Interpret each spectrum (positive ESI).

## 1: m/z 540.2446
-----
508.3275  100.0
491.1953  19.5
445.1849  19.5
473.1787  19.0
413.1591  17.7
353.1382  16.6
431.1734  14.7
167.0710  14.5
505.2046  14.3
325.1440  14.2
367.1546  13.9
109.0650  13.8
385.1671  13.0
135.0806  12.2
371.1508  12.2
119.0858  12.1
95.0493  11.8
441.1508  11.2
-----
Fragments with one fitting formula: 135.0806 C9H11O+, 119.0858 C9H11+, 109.0650 C7H9O+, 95.0493 C6H7O+. RT 8.0 min.

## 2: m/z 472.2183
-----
423.1639  100.0
345.1333  80.4 "C19H21O6+"
405.1544  75.5 "C21H25O8+ loss of CH9NO2"
363.1439  73.8 "C19H23O7+"
377.1593  69.2 "C20H25O7+ loss of C2H9NO3"
391.1383  66.0 "C20H23O8+ loss of C2H11NO2"
285.1123  64.2
317.1387  58.8
257.1173  52.7 "C16H17O3+"
303.1229  51.3
331.1172  49.8
373.1274  48.7
313.1071  43.1
437.1763  42.1
395.1711  40.7 "C20H27O8+ loss of C2H7NO2"
327.1224  40.3 "C19H19O5+"
243.1021  39.1 "C15H15O3+"
271.0968  38.9
-----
Likely formula C22H30O10 ([M+NH4]+, ion C22H34NO10+). Confidence 0.99. RT 8.0 min.

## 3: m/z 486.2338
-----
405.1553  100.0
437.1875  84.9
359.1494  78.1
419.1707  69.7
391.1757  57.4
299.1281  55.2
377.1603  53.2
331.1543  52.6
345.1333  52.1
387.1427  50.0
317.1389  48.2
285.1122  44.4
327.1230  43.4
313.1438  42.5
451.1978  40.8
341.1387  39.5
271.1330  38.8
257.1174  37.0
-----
Likely formula C23H32O10 ([M+NH4]+, ion C23H36NO10+). RT 8.0 min.

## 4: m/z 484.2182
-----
435.1608  100.0
357.1335  81.6 "C20H21O6+"
375.1440  74.0 "C20H23O7+"
329.1387  71.4
389.1594  71.2 "C21H25O7+ loss of C2H9NO3"
297.1125  66.5
417.1532  64.8
417.1928  59.1
269.1176  57.2
407.1710  53.5 "C21H27O8+ loss of C2H7NO2"
403.1381  51.2 "C21H23O8+ loss of C2H11NO2"
315.1230  50.7
311.1279  50.4
357.1709  49.8 "C21H25O5+"
343.1175  45.0
343.1550  42.2 "C20H23O5+"
255.1019  41.8 "C16H15O3+"
325.1070  41.7
-----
Likely formula C23H30O10 ([M+NH4]+, ion C23H34NO10+). A better scan would help confirm this. Confidence 0.91. RT 8.0 min.

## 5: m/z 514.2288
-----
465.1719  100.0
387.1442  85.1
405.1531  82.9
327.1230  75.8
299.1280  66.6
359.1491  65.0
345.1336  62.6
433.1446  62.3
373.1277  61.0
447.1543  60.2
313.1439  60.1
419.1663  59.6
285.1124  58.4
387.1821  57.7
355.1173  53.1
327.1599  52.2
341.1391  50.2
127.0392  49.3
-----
Ion formula probably C24H36NO11+. RT 8.0 min.

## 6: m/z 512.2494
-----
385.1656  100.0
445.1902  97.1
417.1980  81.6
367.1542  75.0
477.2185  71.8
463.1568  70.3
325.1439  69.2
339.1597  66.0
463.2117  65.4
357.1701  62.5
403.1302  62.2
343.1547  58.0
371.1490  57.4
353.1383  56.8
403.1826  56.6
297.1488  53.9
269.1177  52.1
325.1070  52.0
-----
Likely formula C25H34O10 ([M+NH4]+, ion C25H38NO10+). Much of the strong signal is not assigned to this ion. RT 8.1 min.

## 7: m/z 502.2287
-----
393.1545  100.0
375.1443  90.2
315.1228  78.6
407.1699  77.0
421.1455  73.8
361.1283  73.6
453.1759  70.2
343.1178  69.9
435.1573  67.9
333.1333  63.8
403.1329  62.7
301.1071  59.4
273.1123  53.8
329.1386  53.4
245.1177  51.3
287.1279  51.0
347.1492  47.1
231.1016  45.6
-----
Likely calcium adduct ion: CaC18H39N4O8Na+. Confidence 0.50. RT 8.1 min.

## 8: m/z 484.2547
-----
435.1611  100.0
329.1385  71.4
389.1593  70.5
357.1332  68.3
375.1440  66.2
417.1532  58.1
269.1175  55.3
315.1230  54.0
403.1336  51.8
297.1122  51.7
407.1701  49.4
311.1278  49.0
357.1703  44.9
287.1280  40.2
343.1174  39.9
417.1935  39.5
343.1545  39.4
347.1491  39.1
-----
The ion is C24H38NO9+. A better scan would help confirm this. Much of the strong signal is not assigned to this ion. RT 8.1 min.

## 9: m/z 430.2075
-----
277.2722  100.0
381.1543  93.1 "C19H25O8+ loss of CH7NO"
321.1332  72.2 "C17H21O6+"
303.1227  69.2 "C17H19O5+"
349.1283  63.2 "C18H21O7+ loss of C2H11NO2"
335.1491  52.5 "C18H23O6+ loss of C2H9NO3"
363.1434  52.0 "C19H23O7+ loss of CH9NO2"
243.1020  51.9
261.1123  51.0
276.2688  49.3
289.1072  47.3
275.1278  47.0
353.1600  44.0 "C18H25O7+ loss of C2H7NO2"
81.0701  43.9 "C6H9+"
271.0967  38.4
331.1175  38.3 "C18H19O6+ loss of C2H13NO3"
215.1073  36.6 "C14H15O2+"
247.0964  33.8
-----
The ion is C20H32NO9+. A better scan would help confirm this. Confidence 0.98. RT 8.1 min.

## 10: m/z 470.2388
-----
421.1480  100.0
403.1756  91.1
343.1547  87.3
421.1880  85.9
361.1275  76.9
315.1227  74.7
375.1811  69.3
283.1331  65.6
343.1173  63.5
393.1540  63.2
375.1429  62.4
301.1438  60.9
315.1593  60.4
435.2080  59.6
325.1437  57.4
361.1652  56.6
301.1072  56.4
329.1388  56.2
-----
Likely formula C23H32O9 ([M+NH4]+, ion C23H36NO9+). RT 8.1 min.

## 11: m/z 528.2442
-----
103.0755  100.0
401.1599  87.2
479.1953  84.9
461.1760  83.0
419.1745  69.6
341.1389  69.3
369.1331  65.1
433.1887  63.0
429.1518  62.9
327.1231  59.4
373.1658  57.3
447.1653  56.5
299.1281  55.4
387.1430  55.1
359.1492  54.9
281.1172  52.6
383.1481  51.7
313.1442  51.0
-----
Ion formula probably C25H38NO11+. RT 8.1 min.

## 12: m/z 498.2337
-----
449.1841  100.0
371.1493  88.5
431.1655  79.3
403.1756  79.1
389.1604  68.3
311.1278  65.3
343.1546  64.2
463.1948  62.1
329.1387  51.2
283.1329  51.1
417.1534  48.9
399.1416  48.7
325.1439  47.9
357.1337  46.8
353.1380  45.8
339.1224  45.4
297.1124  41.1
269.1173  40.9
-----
Likely formula C24H32O10 ([M+NH4]+, ion C24H36NO10+). RT 8.1 min.

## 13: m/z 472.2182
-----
423.1640  100.0
345.1333  76.1 "C19H21O6+"
363.1441  73.4 "C19H23O7+"
391.1382  62.3 "C20H23O8+ loss of C2H11NO2"
285.1123  61.4
377.1593  59.4 "C20H25O7+ loss of C2H9NO3"
405.1541  56.5 "C21H25O8+ loss of CH9NO2"
317.1387  55.3
303.1228  55.3
331.1177  53.7
257.1173  47.9 "C16H17O3+"
313.1071  43.9
373.1276  41.1 "C20H21O7+ loss of C2H13NO3"
299.1277  40.1
243.1022  39.8 "C15H15O3+"
271.0966  36.6
437.1753  36.4
395.1716  36.2 "C20H27O8+ loss of C2H7NO2"
-----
Likely formula C22H30O10 ([M+NH4]+, ion C22H34NO10+). Confidence 0.98. RT 8.1 min.

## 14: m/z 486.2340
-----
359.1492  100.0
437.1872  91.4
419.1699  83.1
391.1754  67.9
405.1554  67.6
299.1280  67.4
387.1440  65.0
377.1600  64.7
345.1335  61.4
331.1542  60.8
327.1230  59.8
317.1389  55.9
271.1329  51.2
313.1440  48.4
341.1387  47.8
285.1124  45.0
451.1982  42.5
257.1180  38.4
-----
The ion is C23H36NO10+. RT 8.1 min.

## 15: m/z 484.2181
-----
435.1593  100.0
357.1343  71.8 "C20H21O6+"
375.1448  67.4 "C20H23O7+"
389.1605  61.8 "C21H25O7+ loss of C2H9NO3"
297.1130  58.1
329.1393  57.2
315.1237  52.9
103.0754  50.8 "C5H11O2+"
357.1716  50.7
269.1181  50.4
417.1539  49.7 "C22H25O8+ loss of CH9NO2"
407.1696  49.2 "C21H27O8+ loss of C2H7NO2"
417.1940  48.5
403.1389  45.2 "C21H23O8+ loss of C2H11NO2"
311.1288  44.8
343.1186  42.7
287.1291  41.3 "C17H19O4+"
283.1341  39.4
-----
Likely formula C23H30O10 ([M+NH4]+, ion C23H34NO10+). A better scan would help confirm this. Confidence 0.91. RT 8.1 min.

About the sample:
Source given for the study: Ocean Environmental Samples
Instrument: Q Exactive
Study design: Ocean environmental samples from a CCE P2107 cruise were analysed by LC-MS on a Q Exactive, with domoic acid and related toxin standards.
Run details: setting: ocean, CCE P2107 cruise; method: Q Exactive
Dataset: 220420 CCEP2107JA EnvMetabOrbi
